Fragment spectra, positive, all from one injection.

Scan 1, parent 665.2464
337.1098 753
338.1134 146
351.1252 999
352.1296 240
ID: Formula candidates: C32H41O15+ (score 0.42, explains 96%). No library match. Retention 6.4 min.

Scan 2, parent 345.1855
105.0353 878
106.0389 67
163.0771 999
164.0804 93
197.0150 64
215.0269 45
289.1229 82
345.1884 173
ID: Ion formula probably C15H31NaO5P+. Likely class: Organic phosphonic acids and derivatives. This scan alone may not settle the call. Retention 6.5 min.
Peak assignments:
- 163.0771 C10H11O2+
- 105.0353 C7H5O+
Candidates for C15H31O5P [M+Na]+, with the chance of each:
- butyl 3-dibutoxyphosphorylpropanoate, CCCCOC(=O)CCP(=O)(OCCCC)OCCCC (29%)
- butyl 2-dibutoxyphosphorylpropanoate, CCCCOC(=O)C(C)P(=O)(OCCCC)OCCCC (4%)
- other (67%)

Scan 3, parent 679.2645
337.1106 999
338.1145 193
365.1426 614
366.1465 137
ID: Formula candidates: C33H43O15+ (score 0.36, explains 97%). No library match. Retention 6.6 min.

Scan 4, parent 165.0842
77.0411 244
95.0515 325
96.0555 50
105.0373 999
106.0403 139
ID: Ion formula probably C10H11O2+. The selected precursor is its M+2 isotope peak. Retention 6.8 min.

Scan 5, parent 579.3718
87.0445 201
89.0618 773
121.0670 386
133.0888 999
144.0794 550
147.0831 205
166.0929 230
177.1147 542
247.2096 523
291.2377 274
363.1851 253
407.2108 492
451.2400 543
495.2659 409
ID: Fragments with one fitting formula: 89.0618 C4H9O2+, 87.0445 C4H7O2+. No confident formula. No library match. Retention 6.9 min.

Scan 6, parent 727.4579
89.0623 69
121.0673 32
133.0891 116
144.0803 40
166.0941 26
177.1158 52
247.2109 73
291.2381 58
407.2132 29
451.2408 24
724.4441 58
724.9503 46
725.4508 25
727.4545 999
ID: Ion formula probably C37H68NaO12+. This ion alone may not settle the call. Retention 7.0 min.

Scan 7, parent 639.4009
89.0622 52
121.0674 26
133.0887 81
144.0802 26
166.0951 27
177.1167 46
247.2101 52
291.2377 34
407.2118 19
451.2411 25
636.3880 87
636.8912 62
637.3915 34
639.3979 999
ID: No confident formula. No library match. Retention 7.0 min.

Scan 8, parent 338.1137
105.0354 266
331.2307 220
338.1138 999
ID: [M+Na]+ of C18H18O5; best candidate, uncertain: Diethylene glycol dibenzoate, O=C(OCCOCCOC(=O)c1ccccc1)c1ccccc1. The selected precursor is its M+1 isotope peak. Retention 7.1 min.

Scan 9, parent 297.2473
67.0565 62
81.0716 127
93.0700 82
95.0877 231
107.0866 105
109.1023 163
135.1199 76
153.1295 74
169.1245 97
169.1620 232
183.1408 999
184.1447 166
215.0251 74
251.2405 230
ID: Likely formula C18H32O3 ([M+H]+, ion C18H33O3+). Retention 7.1 min.
Peak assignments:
- 251.2405 C17H31O+ (CH2O2 lost)
- 183.1408 C11H19O2+
- 169.1245 C10H17O2+
- 153.1295 C10H17O+
- 109.1023 C8H13+
- 107.0866 C8H11+
- 95.0877 C7H11+
- 93.0700 C7H9+
- 81.0716 C6H9+

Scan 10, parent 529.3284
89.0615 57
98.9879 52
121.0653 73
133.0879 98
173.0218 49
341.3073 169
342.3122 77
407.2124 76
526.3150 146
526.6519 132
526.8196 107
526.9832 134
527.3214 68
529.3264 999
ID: Composition C26H51NaO7P+; not identified further. This ion alone may not settle the call. Retention 7.1 min.

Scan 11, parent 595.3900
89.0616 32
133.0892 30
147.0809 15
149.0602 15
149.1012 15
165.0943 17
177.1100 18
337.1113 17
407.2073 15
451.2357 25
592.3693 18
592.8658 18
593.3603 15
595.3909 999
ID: Ion formula probably C31H56NaO9+. This ion alone may not settle the call. Retention 7.2 min.

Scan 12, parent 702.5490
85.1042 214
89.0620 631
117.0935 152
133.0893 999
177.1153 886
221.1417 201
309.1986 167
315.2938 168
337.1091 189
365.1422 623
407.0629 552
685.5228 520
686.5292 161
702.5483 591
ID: Mass differences fit NH3 to 685.5228. No confident formula. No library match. Retention 7.3 min.

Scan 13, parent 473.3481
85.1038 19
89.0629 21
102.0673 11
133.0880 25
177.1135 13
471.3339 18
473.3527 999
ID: Ion formula probably C24H50NaO7+. This scan alone may not settle the call. Retention 7.4 min.

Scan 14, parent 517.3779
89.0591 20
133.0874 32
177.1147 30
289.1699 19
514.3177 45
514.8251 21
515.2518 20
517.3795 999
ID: Composition C26H54NaO8+; not identified further. This ion alone may not settle the call. Retention 7.4 min.

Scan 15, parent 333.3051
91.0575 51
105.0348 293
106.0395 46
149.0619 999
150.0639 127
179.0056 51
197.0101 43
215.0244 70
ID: Ion formula probably C19H41O4+. This scan alone may not settle the call. Some main peaks are unassigned, so the spectrum may be mixed. Retention 7.4 min.

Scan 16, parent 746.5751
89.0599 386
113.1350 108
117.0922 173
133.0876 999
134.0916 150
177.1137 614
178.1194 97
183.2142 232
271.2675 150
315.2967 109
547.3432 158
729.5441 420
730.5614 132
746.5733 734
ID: Likely formula C37H76O13 ([M+NH4]+, ion C37H80NO13+). Likely class: Organooxygen compounds. This scan alone may not settle the call. Retention 7.4 min.
Peak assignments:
- 746.5733 C37H80NO13+ (precursor)
- 729.5441 C37H77O13+ (NH3 lost)
- 177.1137 C8H17O4+
- 133.0876 C6H13O3+
- 117.0922 C6H13O2+
- 89.0599 C4H9O2+
Candidates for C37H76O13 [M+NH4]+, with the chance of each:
- CCCCCCCCCCCCCOCCOCCOCCOCCOCCOCCOCCOCCOCCOCCOCCOCCO (32%)
- other (68%)

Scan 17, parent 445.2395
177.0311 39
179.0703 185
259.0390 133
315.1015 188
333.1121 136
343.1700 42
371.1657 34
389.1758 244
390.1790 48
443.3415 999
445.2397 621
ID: Ion formula probably C20H39NaO7P+. This scan alone may not settle the call. Retention 7.5 min.

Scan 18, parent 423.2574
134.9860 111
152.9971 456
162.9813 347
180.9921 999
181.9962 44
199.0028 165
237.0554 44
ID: Likely formula C20H39O7P ([M+H]+, ion C20H40O7P+). This scan alone may not settle the call. Retention 7.5 min.
Peak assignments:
- 237.0554 C8H14O6P+
- 180.9921 C4H6O6P+
- 162.9813 C4H4O5P+
- 152.9971 C3H6O5P+
- 134.9860 C3H4O4P+
Candidates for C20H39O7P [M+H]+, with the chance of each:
- dibutyl 2-dibutoxyphosphorylbutanedioate, CCCCOC(=O)CC(C(=O)OCCCC)P(=O)(OCCCC)OCCCC (45%)
- other (55%)

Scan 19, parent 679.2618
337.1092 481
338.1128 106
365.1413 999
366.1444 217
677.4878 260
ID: Formula candidates: C33H43O15+ (score 0.42, explains 81%). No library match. Retention 7.6 min.

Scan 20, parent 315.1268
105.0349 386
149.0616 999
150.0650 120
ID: [M+H]+ of C18H18O5; probably Diethylene glycol dibenzoate, O=C(OCCOCCOC(=O)c1ccccc1)c1ccccc1 or a near isomer. Retention 7.7 min.
Peak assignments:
- 149.0616 C9H9O2+
- 105.0349 C7H5O+
Candidates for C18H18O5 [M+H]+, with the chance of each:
- Diethylene glycol dibenzoate, O=C(OCCOCCOC(=O)c1ccccc1)c1ccccc1 (45%)
- other (55%)

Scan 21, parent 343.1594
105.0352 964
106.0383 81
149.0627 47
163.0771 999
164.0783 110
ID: [M+H]+ of C20H22O5; best candidate, uncertain: Di(propylene glycol) dibenzoate, CC(COCC(C)OC(=O)c1ccccc1)OC(=O)c1ccccc1. Likely class: Benzene and substituted derivatives. Retention 7.9 min.
Peak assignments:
- 163.0771 C10H11O2+
- 105.0352 C7H5O+
Candidates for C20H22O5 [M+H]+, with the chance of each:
- Di(propylene glycol) dibenzoate, CC(COCC(C)OC(=O)c1ccccc1)OC(=O)c1ccccc1 (61%)
- 2-(2-benzoyloxypropoxy)propyl benzoate, CC(COC(=O)c1ccccc1)OCC(C)OC(=O)c1ccccc1 (11%)
- 3-(3-benzoyloxypropoxy)propyl benzoate, O=C(OCCCOCCCOC(=O)c1ccccc1)c1ccccc1 (10%)
- 2-(1-benzoyloxypropan-2-yloxy)propyl benzoate, CC(COC(=O)c1ccccc1)OC(C)COC(=O)c1ccccc1 (9%)
- other (9%)

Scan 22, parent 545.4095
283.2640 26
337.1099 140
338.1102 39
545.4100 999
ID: Ion formula probably C28H58NaO8+. This ion alone may not settle the call. Retention 7.9 min.

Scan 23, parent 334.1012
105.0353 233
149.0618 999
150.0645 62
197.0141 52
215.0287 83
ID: No confident formula. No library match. Retention 8.0 min.

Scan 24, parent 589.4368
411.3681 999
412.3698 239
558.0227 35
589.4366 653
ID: Ion formula probably C30H62NaO9+. This ion alone may not settle the call. Retention 8.0 min.

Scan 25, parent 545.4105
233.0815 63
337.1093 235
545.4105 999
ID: Ion formula probably C28H58NaO8+. This ion alone may not settle the call. Retention 8.1 min.

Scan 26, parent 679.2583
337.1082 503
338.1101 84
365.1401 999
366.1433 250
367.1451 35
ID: Formula candidates: C40H39O10+ (score 0.19, explains 96%). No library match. Retention 8.2 min.

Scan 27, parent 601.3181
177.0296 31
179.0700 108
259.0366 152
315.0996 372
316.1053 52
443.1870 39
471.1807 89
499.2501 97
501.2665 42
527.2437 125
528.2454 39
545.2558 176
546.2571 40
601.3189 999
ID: Likely formula C28H51O10P ([M+Na]+, ion C28H51NaO10P+). This scan alone may not settle the call. Retention 8.3 min.
Peak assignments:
- 601.3189 C28H51NaO10P+ (precursor)
- 545.2558 C24H43NaO10P+ (C4H8 lost)
- 527.2437 C24H41NaO9P+ (C4H10O lost)
- 471.1807 C20H33NaO9P+
- 177.0296 C4H11NaO4P+

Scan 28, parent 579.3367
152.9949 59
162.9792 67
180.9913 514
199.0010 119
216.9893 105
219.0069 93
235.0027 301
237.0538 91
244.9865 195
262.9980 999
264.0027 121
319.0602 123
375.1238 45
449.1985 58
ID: Ion formula probably C28H52O10P+. This scan alone may not settle the call. Retention 8.3 min.

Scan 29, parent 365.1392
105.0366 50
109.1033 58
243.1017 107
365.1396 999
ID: Ion formula probably C20H22NaO5+. This scan alone may not settle the call. Retention 8.7 min.
Peak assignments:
- 365.1396 C20H22NaO5+ (precursor)
- 109.1033 C8H13+

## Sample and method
Source: Homo sapiens
MS platform: maXis
Preparation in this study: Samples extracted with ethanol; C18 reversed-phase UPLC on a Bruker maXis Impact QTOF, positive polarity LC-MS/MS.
Material: feces
Method: C18 RP-UPLC maXis Impact positive mode
Clinical group: healthy late preterm infant
MassIVE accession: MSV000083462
